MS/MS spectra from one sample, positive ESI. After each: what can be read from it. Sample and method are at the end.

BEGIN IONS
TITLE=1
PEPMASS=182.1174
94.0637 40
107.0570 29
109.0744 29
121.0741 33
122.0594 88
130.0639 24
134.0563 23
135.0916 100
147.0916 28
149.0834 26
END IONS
Ion C10H16NO2+, likely [M+H]+ of C10H15NO2; structure open. Some main peaks are unassigned, so the spectrum may be mixed. Retention time: 189 s.

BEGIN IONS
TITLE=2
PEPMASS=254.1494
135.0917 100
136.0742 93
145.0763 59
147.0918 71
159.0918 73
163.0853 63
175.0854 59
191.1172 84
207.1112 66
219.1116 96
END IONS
Ion C12H20N3O3+, likely [M+H]+ of C12H19N3O3; structure open. (p = 0.81). Retention time: 199 s.
Peak formulas, by exact mass: 135.0917: C8H11N2+; 145.0763: C9H9N2+; 147.0918: C9H11N2+; 159.0918: C10H11N2+ loss of C2H9NO3; 163.0853: C9H11N2O+ loss of C3H9NO2; 175.0854: C10H11N2O+ loss of C2H9NO2; 191.1172: C11H15N2O+ loss of CH5NO2; 207.1112: C11H15N2O2+ loss of CH5NO; 219.1116: C12H15N2O2+ loss of H2O + NH3

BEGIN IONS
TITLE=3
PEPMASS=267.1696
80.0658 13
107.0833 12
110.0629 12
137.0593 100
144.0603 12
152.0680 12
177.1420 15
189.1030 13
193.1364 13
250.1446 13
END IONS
Formula candidates: C14H23N2O3+, score 0.83. The first would be C14H22N2O3 as [M+H]+. Under C14H23N2O3+: fragments: 250.1446 C14H20NO3+, 189.1030 C11H13N2O+, 137.0593 C8H9O2+. Retention time: 176 s.

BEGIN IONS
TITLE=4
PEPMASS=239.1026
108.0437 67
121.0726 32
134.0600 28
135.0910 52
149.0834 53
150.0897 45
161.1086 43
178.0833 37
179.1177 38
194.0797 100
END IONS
Tentative composition C11H15N2O4+. (p = 0.68). Retention time: 203 s.
Peak formulas, by exact mass: 108.0437: C6H6NO+; 134.0600: C8H8NO+; 135.0910: C8H11N2+; 149.0834: C9H11NO+•; 194.0797: C10H12NO3+ loss of CH3NO

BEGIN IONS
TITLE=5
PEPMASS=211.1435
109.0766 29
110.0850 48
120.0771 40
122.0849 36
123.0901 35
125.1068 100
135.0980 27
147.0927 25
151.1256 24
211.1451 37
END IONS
Ion C11H19N2O2+, likely [M+H]+ of C11H18N2O2; structure open. Some main peaks are unassigned, so the spectrum may be mixed. Retention time: 144 s.

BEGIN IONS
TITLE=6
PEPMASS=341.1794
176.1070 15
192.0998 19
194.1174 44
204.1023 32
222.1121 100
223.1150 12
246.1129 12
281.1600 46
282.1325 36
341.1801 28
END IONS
Precursor loses C2H4O2 to 281.1600. Formula candidates: C15H25N4O5+, score 0.12. Retention time: 154 s.

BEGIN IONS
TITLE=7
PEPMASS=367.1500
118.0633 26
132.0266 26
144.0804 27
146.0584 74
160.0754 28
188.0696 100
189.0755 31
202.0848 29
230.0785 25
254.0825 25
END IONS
Ion C17H23N2O7+, likely [M+H]+ of C17H22N2O7; structure open. (p = 0.90). Retention time: 178 s.
Candidates for C17H22N2O7 [M+H]+, with the chance of each: 1-beta-D-Glucopyranosyl-L-tryptophan, NC(Cc1cn(C2OC(CO)C(O)C(O)C2O)c2ccccc12)C(=O)O: 43%; something else: 57%
Peak formulas, by exact mass: 144.0804: C10H10N+; 160.0754: C10H10NO+; 188.0696: C11H10NO2+; 202.0848: C12H12NO2+; 230.0785: C10H14O6+•; 254.0825: C15H12NO3+

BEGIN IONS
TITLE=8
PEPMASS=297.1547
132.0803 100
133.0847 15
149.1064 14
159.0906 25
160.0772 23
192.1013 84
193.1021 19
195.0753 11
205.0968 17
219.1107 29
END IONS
Tentative composition C13H21N4O4+. (p = 0.58). Retention time: 159 s.
Candidates for C13H20N4O4 [M+H]+, with the chance of each: COC(=O)C(CCCNC(=N)N)n1c(C=O)ccc1CO (in silico): 15%; something else: 85%
Peak formulas, by exact mass: 132.0803: C9H10N+; 149.1064: C9H13N2+; 159.0906: C10H11N2+; 192.1013: C11H14NO2+; 195.0753: C9H11N2O3+; 205.0968: C11H13N2O2+ loss of C2H8N2O2

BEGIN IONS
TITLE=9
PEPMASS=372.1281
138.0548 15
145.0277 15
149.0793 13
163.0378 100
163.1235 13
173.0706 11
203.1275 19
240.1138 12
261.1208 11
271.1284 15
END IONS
Tentative composition C16H22NO9+. (p = 0.81). Retention time: 196 s.
Peak formulas, by exact mass: 145.0277: C9H5O2+; 163.0378: C9H7O3+; 203.1275: C10H19O4+

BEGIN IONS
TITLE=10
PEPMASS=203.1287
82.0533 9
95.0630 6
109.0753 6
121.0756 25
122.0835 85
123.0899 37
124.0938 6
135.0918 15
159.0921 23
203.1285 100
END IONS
Ion C11H15N4+, likely [M+H]+ of C11H14N4; structure open. (p = 0.82). Retention time: 196 s.
Peak formulas, by exact mass: 109.0753: C6H9N2+ loss of C5H6N2; 121.0756: C7H9N2+ loss of C4H6N2; 122.0835: C7H10N2+•; 135.0918: C8H11N2+ loss of C3H4N2; 159.0921: C10H11N2+ loss of CH4N2; 203.1285: C11H15N4+ precursor

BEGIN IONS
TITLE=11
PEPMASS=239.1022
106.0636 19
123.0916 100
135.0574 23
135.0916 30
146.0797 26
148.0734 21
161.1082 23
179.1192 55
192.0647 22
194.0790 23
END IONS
Tentative composition C11H15N2O4+. Retention time: 172 s.

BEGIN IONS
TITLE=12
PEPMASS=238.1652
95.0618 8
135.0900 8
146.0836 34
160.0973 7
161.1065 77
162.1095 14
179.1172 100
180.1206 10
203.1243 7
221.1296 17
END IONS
Unknown. Retention time: 199 s.

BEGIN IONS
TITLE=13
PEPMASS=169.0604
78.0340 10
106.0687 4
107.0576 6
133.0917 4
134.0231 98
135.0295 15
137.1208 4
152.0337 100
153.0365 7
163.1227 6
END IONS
Tentative composition C7H9N2O3+. This spectrum alone may not be enough to confirm it. (p = 0.80). Retention time: 194 s.
Candidates, with the chance of each: NNc1c(O)cccc1C(=O)O as [M+H]+ (in silico): 6%; 5-hydrazinyl-2-hydroxybenzoic acid, NNc1ccc(O)c(C(=O)O)c1 as [M+H]+: 6%; 3-hydrazinyl-2-hydroxybenzoic acid, NNc1cccc(C(=O)O)c1O as [M+H]+: 5%; 3-hydrazinyl-4-hydroxybenzoic acid, NNc1cc(C(=O)O)ccc1O as [M+H]+: 4%; 2-Nitrosobenzoic acid, O=Nc1ccccc1C(=O)O as [M+NH4]+: 4%; something else: 75%
Peak formulas, by exact mass: 78.0340: C5H4N+ loss of C2H5NO3; 134.0231: C7H4NO2+ loss of H2O + NH3; 152.0337: C7H6NO3+ loss of NH3

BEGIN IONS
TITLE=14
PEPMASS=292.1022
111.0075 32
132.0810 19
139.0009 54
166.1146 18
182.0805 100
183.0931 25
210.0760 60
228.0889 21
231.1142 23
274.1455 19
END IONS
Tentative composition C11H18NO8+. Retention time: 186 s.

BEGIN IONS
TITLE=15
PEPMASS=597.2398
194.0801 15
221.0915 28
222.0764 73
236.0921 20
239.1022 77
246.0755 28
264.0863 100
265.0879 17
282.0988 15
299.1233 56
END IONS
Tentative composition C26H37N4O12+. (p = 0.86). Retention time: 204 s.
Peak formulas, by exact mass: 194.0801: C10H12NO3+; 221.0915: C11H13N2O3+; 222.0764: C11H12NO4+; 236.0921: C12H14NO4+; 239.1022: C11H15N2O4+; 246.0755: C13H12NO4+; 264.0863: C13H14NO5+; 282.0988: C13H16NO6+; 299.1233: C13H19N2O6+

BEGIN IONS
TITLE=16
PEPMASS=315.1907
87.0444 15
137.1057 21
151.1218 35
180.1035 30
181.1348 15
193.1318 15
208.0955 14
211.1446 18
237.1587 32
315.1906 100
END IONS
By mass alone: 87.0444 C4H7O2+. Retention time: 155 s.

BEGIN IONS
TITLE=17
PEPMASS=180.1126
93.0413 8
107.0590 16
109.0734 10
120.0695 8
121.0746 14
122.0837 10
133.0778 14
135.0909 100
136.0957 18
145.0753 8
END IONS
Ion C9H14N3O+, likely [M+H]+ of C9H13N3O; structure open. (p = 0.88). Retention time: 197 s.
Peak formulas, by exact mass: 122.0837: C7H10N2+•; 135.0909: C8H11N2+ loss of CH3NO; 145.0753: C9H9N2+ loss of H2O + NH3

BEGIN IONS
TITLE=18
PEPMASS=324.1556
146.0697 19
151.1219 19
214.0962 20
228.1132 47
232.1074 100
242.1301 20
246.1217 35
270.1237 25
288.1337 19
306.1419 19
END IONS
Tentative composition C15H22N3O5+. (p = 0.62). Retention time: 198 s.
Candidates for C15H21N3O5 [M+H]+, with the chance of each: O=C(O)CC(O)Cc1nc2ccc(N(CCO)CCO)cc2[nH]1 (in silico): 11%; something else: 89%
Peak formulas, by exact mass: 151.1219: C9H15N2+; 214.0962: C12H12N3O+; 228.1132: C13H14N3O+ loss of C2H8O4; 232.1074: C12H14N3O2+ loss of C3H8O3; 242.1301: C14H16N3O+ loss of CH6O4; 246.1217: C13H16N3O2+ loss of C2H6O3; 270.1237: C15H16N3O2+ loss of 3 H2O; 288.1337: C15H18N3O3+ loss of 2 H2O

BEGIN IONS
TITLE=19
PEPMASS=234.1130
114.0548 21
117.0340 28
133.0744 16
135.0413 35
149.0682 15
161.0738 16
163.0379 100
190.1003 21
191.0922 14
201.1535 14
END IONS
Ion C13H16NO3+, likely [M+H]+ of C13H15NO3; structure open. Retention time: 162 s.

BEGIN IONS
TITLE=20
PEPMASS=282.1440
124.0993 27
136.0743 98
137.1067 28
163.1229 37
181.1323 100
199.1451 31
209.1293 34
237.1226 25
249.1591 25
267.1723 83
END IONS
Precursor loses CH3NO to 237.1226. Retention time: 146 s.

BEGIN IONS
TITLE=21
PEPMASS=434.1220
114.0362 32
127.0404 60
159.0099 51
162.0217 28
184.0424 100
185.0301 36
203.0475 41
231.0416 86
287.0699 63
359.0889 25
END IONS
Ion C16H24N3O9S+, likely [M+H]+ of C16H23N3O9S; structure open. Likely class: Carboxylic acids and derivatives. (p = 0.73). Retention time: 167 s.
Peak formulas, by exact mass: 114.0362: C5H8NS+; 127.0404: C9H5N+•; 162.0217: C5H8NO3S+; 184.0424: C8H10NO2S+; 185.0301: C4H9O8+; 231.0416: C8H11N2O4S+; 287.0699: C11H15N2O5S+; 359.0889: C14H19N2O7S+ loss of C2H5NO2

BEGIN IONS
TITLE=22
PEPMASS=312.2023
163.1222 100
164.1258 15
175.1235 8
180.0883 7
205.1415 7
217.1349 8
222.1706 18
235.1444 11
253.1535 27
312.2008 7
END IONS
Not annotated. Retention time: 179 s.

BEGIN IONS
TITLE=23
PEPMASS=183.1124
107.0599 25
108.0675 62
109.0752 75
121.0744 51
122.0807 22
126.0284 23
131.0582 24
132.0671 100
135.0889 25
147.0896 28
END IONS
Ion C9H15N2O2+, likely [M+H]+ of C9H14N2O2; structure open. A better scan would help confirm this. (p = 0.86). Retention time: 168 s.
Peak formulas, by exact mass: 107.0599: C6H7N2+ loss of C3H8O2; 108.0675: C6H8N2+•; 109.0752: C6H9N2+ loss of C3H6O2; 132.0671: C8H8N2+•

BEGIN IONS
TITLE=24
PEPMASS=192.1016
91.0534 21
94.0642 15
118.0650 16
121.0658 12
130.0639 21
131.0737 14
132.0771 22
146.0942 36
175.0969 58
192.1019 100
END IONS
Composition C11H14NO2+; not identified further. A better scan would help confirm this. Retention time: 154 s.

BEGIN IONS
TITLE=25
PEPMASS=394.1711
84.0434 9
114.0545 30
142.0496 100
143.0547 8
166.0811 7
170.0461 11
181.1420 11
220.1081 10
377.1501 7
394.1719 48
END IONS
Ion C17H24N5O6+, likely [M+H]+ of C17H23N5O6; structure open. Likely class: Carboxylic acids and derivatives. (p = 0.74). Retention time: 148 s.
Peak formulas, by exact mass: 84.0434: C4H6NO+; 114.0545: C5H8NO2+; 142.0496: C6H8NO3+; 166.0811: C4H12N3O4+; 220.1081: C11H14N3O2+; 394.1719: C17H24N5O6+ precursor

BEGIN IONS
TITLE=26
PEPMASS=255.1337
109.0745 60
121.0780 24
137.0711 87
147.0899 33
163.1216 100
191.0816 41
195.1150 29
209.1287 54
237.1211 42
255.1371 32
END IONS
Ion C12H19N2O4+, likely [M+H]+ of C12H18N2O4; structure open. Retention time: 189 s.

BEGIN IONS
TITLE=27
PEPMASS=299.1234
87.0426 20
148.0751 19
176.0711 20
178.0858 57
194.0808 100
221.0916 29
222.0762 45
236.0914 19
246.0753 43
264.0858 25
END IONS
Tentative composition C13H19N2O6+. (p = 0.81). Retention time: 169 s.
Peak formulas, by exact mass: 148.0751: C9H10NO+; 176.0711: C10H10NO2+; 178.0858: C10H12NO2+; 194.0808: C10H12NO3+; 221.0916: C11H13N2O3+ loss of C2H6O3; 222.0762: C11H12NO4+ loss of C2H7NO2; 236.0914: C12H14NO4+ loss of CH5NO2; 246.0753: C13H12NO4+ loss of 2 H2O + NH3; 264.0858: C13H14NO5+ loss of H2O + NH3

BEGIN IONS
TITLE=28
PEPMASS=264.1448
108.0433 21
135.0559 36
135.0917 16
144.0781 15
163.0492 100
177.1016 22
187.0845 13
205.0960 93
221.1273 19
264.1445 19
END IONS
Tentative composition C12H18N5O2+. (p = 0.66). Retention time: 198 s.
Peak formulas, by exact mass: 135.0559: C7H7N2O+; 135.0917: C8H11N2+; 163.0492: C8H7N2O2+; 177.1016: C10H13N2O+ loss of C2H5N3O; 187.0845: C9H9N5+•; 205.0960: C11H13N2O2+ loss of CH5N3; 264.1445: C12H18N5O2+ precursor

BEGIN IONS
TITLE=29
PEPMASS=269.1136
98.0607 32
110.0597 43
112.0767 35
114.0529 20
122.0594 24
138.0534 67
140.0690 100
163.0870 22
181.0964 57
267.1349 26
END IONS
Ion C12H17N2O5+, likely [M+H]+ of C12H16N2O5; structure open. (p = 0.86). Retention time: 147 s.
Peak formulas, by exact mass: 98.0607: C5H8NO+; 110.0597: C6H8NO+; 112.0767: C6H10NO+; 122.0594: C7H8NO+; 163.0870: C9H11N2O+; 181.0964: C9H13N2O2+ loss of C3H4O3

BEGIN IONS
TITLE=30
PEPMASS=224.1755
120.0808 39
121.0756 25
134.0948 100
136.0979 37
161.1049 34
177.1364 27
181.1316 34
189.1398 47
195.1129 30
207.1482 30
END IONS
Precursor loses NH3 to 207.1482. By mass alone: 121.0756 C7H9N2+, 120.0808 C8H10N+. Commonly read as 120.0808 (phenylalanine immonium), though other structures fit. Retention time: 202 s.

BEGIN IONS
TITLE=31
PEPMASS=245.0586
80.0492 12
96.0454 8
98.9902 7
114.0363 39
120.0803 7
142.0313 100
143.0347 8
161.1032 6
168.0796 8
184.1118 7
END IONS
Ion C9H13N2O4S+, likely [M+H]+ of C9H12N2O4S; structure open. (p = 0.82). Retention time: 153 s.
Peak formulas, by exact mass: 80.0492: C5H6N+; 96.0454: C5H6NO+; 98.9902: C4H3OS+; 114.0363: C5H8NS+; 120.0803: C8H10N+; 142.0313: C6H8NOS+

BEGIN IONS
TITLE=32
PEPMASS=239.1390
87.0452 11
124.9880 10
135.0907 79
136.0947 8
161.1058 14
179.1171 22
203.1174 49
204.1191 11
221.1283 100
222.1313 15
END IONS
Ion C12H19N2O3+, likely [M+H]+ of C12H18N2O3; structure open. (p = 0.83). Retention time: 197 s.
Candidates for C12H18N2O3 [M+H]+, with the chance of each: N-[3-[bis(2-hydroxyethyl)amino]phenyl]acetamide, CC(=O)Nc1cccc(N(CCO)CCO)c1: 37%; 3-[2-(2-methyloxan-2-yl)-1H-imidazol-5-yl]propanoic acid, CC1(c2ncc(CCC(=O)O)[nH]2)CCCCO1: 4%; CC1CC(=O)c2c(CO)nn(CCCO)c2C1: 3%; something else: 56%
Peak formulas, by exact mass: 87.0452: C4H7O2+; 135.0907: C8H11N2+; 179.1171: C10H15N2O+ loss of C2H4O2; 203.1174: C12H15N2O+ loss of 2 H2O; 221.1283: C12H17N2O2+ loss of H2O

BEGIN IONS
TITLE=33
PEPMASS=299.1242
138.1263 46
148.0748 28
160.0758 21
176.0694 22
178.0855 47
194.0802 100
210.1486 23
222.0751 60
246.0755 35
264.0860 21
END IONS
Tentative composition C13H19N2O6+. (p = 0.81). Retention time: 204 s.
Peak formulas, by exact mass: 148.0748: C9H10NO+; 160.0758: C10H10NO+; 176.0694: C10H10NO2+; 178.0855: C10H12NO2+; 194.0802: C10H12NO3+; 222.0751: C11H12NO4+ loss of C2H7NO2; 246.0755: C13H12NO4+ loss of 2 H2O + NH3; 264.0860: C13H14NO5+ loss of H2O + NH3

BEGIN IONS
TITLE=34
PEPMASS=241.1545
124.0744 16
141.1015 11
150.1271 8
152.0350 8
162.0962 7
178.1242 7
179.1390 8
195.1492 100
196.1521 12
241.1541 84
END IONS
Ion C12H21N2O3+, likely [M+H]+ of C12H20N2O3; structure open. (p = 0.84). Retention time: 192 s.
Peak formulas, by exact mass: 124.0744: C7H10NO+; 141.1015: C7H13N2O+; 150.1271: C10H16N+ loss of C2H5NO3; 195.1492: C11H19N2O+ loss of CH2O2; 241.1541: C12H21N2O3+ precursor

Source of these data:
Source: Solanum tuberosum
Mass spectrometer: maXis Impact
Preparation in this study: Potato samples processed by six cooking methods, extracted, 5 ul injected on C18 reversed-phase UHPLC, Bruker maXis Impact, positive-mode LC-MS/MS.
Sample: method: C18 reversed-phase, positive polarity, maXis Impact; treatment: Chips; strain: Purple Majesty; material: potato tuber; flesh color: Purple
Dataset: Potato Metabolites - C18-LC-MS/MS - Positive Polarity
